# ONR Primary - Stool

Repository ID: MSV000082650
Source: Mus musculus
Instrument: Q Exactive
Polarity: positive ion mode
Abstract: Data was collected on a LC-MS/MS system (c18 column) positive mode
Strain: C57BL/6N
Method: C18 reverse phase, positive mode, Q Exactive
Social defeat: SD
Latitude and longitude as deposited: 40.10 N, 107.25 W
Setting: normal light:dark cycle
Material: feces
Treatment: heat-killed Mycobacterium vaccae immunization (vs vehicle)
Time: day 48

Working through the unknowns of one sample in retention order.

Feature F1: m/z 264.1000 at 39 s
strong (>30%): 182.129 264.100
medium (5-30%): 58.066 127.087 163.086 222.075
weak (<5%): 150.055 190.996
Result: Fragments with one fitting formula: 127.087 C6H11N2O+, 58.066 C3H8N+. Candidate ion formulas, none certain: C9H18N3O4S+ (83% of fragment height).

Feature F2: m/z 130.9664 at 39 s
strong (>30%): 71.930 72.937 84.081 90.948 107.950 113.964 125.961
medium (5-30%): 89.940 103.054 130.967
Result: Likely inorganic or metal-containing ion.

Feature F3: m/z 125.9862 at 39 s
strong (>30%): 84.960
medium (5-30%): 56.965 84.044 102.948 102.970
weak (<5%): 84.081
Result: Reads as calcium adduct ion (CaC3H4NO2+).

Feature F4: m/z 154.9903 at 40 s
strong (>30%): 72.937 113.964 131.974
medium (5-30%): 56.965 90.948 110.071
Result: Likely inorganic or metal-containing ion.

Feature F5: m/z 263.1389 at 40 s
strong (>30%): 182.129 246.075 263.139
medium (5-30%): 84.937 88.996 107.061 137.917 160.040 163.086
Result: Best ion formula, uncertain: C14H19N2O3+. Another ion of the same compound would help confirm this.

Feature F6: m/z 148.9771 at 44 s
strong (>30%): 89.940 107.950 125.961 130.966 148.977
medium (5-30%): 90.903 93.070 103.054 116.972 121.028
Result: Likely inorganic or metal-containing ion.

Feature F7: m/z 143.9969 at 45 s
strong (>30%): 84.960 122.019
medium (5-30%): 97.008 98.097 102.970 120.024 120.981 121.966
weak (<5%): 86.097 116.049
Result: Likely inorganic or metal-containing ion. A better scan would help confirm this.

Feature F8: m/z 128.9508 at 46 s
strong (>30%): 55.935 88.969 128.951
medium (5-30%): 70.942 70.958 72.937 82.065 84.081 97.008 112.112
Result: Likely inorganic or metal-containing ion.

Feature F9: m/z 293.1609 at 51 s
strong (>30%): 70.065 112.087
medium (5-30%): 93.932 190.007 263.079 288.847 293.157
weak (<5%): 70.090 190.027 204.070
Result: Likely formula C14H20N4O3 ([M+H]+, ion C14H21N4O3+). A better scan would help confirm this.
Peaks:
  112.087 C5H10N3+
  70.065 C4H8N+

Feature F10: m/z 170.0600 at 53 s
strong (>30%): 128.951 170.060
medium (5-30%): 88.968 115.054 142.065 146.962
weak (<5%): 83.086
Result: Composition C11H8NO+; not identified further.

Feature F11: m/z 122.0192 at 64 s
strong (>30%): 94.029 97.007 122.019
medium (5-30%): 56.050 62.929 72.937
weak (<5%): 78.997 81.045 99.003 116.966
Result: Unknown.

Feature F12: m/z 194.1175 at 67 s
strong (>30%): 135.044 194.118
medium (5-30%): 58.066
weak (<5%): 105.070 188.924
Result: Tentatively (4-carboxyphenyl)methyl-trimethylazanium, C[N+](C)(C)Cc1ccc(C(=O)O)cc1 (C11H16NO2, [M]+).
Peaks:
  194.118 C11H16NO2+ precursor
  135.044 C8H7O2+
  105.070 C8H9+
  58.066 C3H8N+
Ranked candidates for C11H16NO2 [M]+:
  (4-carboxyphenyl)methyl-trimethylazanium, C[N+](C)(C)Cc1ccc(C(=O)O)cc1: 0.57
  (3-carboxyphenyl)methyl-trimethylazanium, C[N+](C)(C)Cc1cccc(C(=O)O)c1: 0.06
  not listed: 0.37

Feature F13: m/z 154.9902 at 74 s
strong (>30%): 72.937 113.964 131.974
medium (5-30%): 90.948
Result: Likely inorganic or metal-containing ion.

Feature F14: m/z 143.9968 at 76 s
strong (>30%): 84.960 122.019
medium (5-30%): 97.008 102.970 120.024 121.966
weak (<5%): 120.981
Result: Likely inorganic or metal-containing ion. A better scan would help confirm this.

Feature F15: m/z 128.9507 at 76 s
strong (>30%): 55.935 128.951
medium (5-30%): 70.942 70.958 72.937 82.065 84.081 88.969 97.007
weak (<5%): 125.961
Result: Likely inorganic or metal-containing ion.
